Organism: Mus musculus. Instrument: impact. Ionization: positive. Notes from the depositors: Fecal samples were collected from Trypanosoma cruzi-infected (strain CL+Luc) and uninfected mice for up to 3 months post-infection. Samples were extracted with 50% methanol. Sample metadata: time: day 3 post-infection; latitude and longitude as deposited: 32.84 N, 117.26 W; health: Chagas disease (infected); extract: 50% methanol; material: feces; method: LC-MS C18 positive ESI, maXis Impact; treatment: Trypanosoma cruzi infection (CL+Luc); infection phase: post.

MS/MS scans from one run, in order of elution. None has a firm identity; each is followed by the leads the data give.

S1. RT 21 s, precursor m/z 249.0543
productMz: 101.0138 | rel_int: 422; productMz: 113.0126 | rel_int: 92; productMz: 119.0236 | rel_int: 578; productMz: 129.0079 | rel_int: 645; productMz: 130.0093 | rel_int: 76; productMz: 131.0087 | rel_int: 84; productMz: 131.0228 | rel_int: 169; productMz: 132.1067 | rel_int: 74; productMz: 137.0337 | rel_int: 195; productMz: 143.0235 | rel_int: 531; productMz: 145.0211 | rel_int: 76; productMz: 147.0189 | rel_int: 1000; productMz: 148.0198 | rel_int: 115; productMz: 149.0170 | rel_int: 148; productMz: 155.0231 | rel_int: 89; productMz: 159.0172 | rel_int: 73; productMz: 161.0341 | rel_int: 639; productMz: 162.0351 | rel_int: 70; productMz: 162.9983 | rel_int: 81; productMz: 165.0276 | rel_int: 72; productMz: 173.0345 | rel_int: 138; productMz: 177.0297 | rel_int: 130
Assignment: Candidate ion formulas, none certain: C8H13N2O5S+ (score 0.18, explains 97%).

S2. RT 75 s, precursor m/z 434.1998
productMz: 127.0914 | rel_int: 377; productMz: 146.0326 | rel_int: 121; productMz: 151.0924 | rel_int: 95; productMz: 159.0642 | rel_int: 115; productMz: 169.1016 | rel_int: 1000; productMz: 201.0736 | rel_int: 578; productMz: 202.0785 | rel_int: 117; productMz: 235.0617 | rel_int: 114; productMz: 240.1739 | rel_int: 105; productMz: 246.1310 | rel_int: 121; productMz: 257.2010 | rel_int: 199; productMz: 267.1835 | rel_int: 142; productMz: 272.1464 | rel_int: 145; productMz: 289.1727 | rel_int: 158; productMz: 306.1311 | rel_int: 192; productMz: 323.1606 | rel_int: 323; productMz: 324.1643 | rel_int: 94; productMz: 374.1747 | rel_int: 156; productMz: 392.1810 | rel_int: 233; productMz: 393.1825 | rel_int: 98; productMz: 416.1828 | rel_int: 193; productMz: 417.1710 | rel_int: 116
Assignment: Losses from the precursor: NH3 to 417.1710, C6H10O5 to 272.1464.

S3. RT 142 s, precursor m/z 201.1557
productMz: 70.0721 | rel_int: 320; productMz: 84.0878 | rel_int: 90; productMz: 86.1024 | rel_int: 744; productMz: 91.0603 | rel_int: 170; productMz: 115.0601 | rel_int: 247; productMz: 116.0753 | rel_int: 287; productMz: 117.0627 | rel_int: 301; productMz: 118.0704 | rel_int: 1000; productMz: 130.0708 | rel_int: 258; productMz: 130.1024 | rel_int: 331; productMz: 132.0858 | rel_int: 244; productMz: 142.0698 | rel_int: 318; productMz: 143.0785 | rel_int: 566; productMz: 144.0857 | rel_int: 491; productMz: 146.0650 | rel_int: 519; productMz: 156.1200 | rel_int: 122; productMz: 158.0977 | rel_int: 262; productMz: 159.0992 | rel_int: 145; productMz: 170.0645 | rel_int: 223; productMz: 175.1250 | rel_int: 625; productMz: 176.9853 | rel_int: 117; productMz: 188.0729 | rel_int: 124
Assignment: Not annotated.

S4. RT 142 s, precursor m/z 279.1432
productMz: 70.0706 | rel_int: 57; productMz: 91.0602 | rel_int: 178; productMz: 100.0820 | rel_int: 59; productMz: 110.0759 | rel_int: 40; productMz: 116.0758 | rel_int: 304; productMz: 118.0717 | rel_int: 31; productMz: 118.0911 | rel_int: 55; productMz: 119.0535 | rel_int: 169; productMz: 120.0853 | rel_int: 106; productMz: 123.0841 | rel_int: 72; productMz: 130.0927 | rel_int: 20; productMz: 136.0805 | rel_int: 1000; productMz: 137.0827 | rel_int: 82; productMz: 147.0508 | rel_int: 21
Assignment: Best ion formula, uncertain: C12H23O7+. The call may need more than this one scan. Some main peaks are unassigned, so the spectrum may be mixed.

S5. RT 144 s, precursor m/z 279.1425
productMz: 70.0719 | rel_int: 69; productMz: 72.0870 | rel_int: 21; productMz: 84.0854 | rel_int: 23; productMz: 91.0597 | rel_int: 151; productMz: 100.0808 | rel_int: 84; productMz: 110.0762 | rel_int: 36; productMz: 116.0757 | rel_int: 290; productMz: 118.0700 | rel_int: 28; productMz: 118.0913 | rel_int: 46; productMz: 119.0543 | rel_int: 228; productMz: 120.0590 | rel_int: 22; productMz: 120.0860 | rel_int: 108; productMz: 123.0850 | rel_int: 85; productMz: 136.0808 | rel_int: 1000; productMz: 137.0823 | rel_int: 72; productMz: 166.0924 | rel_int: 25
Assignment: Best ion formula, uncertain: C12H23O7+. The call may need more than this one scan. Some main peaks are unassigned, so the spectrum may be mixed.

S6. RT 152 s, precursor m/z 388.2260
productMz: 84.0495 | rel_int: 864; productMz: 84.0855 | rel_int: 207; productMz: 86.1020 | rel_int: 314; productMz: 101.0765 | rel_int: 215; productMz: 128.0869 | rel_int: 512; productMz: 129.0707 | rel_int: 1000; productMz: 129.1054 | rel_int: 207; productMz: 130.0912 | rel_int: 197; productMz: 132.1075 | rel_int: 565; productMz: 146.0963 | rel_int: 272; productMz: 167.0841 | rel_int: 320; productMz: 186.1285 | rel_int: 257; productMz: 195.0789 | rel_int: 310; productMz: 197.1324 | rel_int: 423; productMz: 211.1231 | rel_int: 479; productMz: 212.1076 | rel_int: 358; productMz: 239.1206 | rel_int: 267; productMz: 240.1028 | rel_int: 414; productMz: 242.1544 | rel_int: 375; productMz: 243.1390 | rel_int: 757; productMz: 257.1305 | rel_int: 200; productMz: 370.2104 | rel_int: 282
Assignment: Small ions: 129.0707 C10H9+.

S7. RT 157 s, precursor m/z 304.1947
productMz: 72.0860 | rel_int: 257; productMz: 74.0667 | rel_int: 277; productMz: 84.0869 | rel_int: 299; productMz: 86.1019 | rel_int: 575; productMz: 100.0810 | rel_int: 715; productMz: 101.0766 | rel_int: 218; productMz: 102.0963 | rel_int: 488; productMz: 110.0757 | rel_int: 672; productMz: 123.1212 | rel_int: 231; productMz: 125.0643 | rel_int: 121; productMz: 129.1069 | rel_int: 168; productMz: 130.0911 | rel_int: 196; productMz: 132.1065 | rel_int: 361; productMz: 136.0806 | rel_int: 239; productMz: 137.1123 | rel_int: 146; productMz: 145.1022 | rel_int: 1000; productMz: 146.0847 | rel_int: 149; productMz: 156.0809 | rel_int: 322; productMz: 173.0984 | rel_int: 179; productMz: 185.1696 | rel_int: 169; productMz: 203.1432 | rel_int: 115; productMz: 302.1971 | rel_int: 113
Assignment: Unknown.

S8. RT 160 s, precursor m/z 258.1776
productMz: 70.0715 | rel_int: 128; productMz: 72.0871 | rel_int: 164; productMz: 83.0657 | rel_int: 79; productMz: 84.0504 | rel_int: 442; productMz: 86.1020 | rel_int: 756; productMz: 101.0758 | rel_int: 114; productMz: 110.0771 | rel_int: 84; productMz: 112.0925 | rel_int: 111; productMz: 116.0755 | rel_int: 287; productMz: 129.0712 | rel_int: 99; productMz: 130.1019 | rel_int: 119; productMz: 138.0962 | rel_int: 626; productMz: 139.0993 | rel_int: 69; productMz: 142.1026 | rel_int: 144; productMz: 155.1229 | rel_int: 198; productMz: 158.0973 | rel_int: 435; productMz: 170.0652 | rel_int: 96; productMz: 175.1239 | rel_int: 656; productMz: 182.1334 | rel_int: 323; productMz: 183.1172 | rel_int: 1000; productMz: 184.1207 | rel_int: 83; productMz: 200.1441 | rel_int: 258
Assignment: Unassigned.

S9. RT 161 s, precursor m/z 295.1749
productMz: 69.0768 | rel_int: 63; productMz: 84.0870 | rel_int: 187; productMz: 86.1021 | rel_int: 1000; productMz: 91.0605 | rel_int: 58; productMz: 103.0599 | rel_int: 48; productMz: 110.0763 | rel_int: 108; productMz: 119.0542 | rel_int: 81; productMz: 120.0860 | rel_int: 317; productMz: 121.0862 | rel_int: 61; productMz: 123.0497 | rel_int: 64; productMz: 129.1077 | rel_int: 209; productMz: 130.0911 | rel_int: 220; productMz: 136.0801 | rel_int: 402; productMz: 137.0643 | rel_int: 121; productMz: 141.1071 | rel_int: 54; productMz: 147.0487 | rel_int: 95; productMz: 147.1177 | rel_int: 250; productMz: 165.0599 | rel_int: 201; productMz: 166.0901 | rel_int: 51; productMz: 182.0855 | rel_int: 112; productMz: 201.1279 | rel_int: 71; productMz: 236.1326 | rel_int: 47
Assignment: Small ions: 147.1177 C11H15+, 121.0862 C5H13O3+.

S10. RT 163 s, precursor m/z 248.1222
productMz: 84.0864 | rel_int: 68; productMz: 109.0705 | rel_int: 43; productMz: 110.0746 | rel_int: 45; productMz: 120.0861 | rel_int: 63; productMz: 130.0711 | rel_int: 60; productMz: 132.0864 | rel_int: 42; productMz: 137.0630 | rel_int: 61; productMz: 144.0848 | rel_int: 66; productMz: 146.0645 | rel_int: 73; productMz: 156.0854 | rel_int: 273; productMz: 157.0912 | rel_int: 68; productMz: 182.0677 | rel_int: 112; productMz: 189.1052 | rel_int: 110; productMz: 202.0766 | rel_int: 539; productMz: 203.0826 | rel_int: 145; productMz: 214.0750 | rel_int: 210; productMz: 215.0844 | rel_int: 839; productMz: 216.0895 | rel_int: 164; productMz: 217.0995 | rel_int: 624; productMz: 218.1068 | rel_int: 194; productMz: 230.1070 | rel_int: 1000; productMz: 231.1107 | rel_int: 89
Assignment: Reads as metal adduct ion. Confidence 0.51.

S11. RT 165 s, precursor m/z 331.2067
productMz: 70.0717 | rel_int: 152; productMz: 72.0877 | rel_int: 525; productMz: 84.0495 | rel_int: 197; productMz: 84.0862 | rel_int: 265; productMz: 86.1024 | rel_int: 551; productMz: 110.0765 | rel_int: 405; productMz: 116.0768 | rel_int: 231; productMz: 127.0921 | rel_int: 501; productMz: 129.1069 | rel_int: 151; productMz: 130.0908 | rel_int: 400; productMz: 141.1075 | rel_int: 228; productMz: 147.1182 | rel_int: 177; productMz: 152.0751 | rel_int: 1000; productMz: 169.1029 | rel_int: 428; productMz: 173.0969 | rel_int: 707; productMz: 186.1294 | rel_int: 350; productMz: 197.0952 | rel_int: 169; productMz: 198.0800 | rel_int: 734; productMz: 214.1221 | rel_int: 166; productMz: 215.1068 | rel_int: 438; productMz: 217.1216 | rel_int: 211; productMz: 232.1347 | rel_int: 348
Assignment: Small ions: 169.1029 C13H13+, 147.1182 C11H15+.

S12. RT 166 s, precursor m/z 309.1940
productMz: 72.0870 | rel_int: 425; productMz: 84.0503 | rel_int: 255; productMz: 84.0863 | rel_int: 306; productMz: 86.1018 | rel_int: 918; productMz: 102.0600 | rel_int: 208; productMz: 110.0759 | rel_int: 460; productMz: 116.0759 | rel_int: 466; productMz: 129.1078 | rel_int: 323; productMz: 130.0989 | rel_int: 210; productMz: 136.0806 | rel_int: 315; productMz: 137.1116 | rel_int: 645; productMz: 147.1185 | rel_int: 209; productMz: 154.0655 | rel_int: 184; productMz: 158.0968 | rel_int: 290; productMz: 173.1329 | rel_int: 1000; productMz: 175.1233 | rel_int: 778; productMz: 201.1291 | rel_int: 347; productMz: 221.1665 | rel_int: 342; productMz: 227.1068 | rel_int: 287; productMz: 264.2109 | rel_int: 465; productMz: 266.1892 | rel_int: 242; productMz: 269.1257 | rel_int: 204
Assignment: Best ion formula, uncertain: C15H25N4O3+. A better scan would help confirm this. Some main peaks are unassigned, so the spectrum may be mixed.

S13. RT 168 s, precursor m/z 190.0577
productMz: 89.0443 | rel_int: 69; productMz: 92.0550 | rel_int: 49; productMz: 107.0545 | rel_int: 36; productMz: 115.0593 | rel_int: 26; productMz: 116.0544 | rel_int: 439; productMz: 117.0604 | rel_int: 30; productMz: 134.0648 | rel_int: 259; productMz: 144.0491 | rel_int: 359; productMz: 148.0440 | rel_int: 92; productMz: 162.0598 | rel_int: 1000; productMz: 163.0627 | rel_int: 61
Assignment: Likely aluminium adduct ion: AlC10H11O2+. Confidence 0.58.

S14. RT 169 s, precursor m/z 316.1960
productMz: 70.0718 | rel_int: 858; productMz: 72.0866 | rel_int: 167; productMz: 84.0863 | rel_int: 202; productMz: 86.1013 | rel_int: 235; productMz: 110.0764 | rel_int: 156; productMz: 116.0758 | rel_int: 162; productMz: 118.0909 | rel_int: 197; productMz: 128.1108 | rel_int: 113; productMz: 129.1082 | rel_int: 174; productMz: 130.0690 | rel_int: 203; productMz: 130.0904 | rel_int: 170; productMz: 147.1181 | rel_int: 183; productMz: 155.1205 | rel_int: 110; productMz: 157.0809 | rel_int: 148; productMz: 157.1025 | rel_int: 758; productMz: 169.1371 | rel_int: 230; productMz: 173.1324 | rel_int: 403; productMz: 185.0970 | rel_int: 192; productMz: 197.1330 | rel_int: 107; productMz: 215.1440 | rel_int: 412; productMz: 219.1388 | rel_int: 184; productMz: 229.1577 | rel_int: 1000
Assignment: Unassigned.

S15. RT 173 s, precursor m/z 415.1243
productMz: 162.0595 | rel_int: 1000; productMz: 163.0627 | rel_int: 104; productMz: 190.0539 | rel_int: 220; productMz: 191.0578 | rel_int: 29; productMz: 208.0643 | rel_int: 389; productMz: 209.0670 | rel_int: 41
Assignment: Candidate ion formulas, none certain: C14H27N2O8S2+ (score 0.11, explains 100%).

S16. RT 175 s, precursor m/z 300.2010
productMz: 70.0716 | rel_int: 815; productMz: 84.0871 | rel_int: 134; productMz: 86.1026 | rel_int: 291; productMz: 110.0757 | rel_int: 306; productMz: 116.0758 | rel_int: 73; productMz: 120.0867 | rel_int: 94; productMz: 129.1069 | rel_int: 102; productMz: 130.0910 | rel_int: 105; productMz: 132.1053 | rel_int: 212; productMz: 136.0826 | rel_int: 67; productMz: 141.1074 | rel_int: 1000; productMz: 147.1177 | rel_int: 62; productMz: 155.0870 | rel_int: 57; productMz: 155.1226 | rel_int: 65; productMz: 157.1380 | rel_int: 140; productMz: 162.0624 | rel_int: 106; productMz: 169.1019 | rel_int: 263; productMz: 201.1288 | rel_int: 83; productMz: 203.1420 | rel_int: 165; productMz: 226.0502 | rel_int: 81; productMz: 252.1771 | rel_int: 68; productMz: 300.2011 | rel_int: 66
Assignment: No confident match or formula.

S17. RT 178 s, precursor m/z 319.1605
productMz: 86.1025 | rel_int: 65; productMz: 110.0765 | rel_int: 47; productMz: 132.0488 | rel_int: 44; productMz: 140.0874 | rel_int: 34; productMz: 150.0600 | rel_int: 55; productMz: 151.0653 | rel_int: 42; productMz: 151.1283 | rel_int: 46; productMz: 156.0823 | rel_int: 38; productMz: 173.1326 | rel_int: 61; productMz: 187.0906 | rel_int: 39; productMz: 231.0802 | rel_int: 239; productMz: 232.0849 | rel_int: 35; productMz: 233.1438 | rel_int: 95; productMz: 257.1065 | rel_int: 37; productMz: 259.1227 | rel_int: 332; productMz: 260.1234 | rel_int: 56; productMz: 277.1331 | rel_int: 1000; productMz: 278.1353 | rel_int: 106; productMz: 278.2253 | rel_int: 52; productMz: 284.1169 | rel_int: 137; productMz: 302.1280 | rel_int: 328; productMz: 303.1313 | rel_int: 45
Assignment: Reads as metal adduct ion. Confidence 0.55.

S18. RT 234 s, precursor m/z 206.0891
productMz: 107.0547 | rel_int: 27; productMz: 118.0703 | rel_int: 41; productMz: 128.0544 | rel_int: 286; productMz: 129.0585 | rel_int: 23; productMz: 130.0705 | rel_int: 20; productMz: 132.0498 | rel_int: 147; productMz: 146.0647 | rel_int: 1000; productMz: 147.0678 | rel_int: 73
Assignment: Candidate ion formulas, none certain: C8H11F3N3+ (score 1.00, explains 52%). If right, neutral C8H10F3N3, [M+H]+.

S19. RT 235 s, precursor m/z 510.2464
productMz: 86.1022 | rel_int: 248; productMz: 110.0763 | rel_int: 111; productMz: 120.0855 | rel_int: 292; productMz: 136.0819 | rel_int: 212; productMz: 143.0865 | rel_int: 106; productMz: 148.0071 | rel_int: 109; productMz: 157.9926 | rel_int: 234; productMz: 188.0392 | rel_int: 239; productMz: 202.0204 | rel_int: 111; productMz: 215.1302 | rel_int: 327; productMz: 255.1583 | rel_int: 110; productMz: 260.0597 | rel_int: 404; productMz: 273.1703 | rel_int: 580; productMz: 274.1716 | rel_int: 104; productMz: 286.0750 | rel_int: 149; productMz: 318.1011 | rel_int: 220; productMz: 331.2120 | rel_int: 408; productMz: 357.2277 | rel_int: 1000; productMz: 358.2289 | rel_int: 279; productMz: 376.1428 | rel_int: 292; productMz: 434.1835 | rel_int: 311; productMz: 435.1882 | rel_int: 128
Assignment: Small ions: 143.0865 C11H11+.

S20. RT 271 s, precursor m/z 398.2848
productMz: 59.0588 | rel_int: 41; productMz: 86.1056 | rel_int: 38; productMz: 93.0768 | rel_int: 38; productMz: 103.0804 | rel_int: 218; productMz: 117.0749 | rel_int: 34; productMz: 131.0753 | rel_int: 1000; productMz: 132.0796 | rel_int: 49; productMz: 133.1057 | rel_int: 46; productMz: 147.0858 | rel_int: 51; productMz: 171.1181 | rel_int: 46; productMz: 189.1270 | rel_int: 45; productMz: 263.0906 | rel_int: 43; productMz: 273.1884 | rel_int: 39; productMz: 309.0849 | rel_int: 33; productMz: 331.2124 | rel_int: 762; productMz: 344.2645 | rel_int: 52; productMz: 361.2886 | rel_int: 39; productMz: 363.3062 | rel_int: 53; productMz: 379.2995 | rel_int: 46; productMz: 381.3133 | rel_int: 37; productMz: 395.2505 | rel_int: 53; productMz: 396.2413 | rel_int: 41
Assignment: Candidate ion formulas, none certain: C21H40N3O2S+ (score 0.40, explains 54%).

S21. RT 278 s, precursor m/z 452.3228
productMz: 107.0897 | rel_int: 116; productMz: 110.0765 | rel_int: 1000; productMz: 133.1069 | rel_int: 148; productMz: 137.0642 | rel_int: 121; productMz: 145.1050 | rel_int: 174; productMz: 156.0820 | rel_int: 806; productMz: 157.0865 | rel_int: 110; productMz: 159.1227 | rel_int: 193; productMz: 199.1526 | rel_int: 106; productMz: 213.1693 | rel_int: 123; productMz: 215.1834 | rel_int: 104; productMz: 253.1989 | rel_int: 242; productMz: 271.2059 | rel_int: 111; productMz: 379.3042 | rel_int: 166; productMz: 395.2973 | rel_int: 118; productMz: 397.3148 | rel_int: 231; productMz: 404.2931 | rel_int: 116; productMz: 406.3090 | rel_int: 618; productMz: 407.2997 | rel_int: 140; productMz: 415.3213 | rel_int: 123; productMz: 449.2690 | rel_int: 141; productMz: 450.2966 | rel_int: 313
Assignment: Losses from the precursor: CH3NO to 407.2997. Small ions: 156.0820 C11H10N+.

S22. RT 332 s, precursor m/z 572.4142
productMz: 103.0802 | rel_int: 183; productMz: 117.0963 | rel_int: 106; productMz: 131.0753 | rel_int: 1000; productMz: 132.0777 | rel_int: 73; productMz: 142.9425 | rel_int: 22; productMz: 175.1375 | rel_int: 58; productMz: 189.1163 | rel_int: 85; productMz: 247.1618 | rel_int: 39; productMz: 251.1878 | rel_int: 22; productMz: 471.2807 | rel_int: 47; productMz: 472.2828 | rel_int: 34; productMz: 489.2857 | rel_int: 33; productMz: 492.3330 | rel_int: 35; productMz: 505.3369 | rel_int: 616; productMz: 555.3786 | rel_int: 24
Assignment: Best ion formula, uncertain: C31H58NO8+. The call may need more than this one scan. Confidence 0.68.
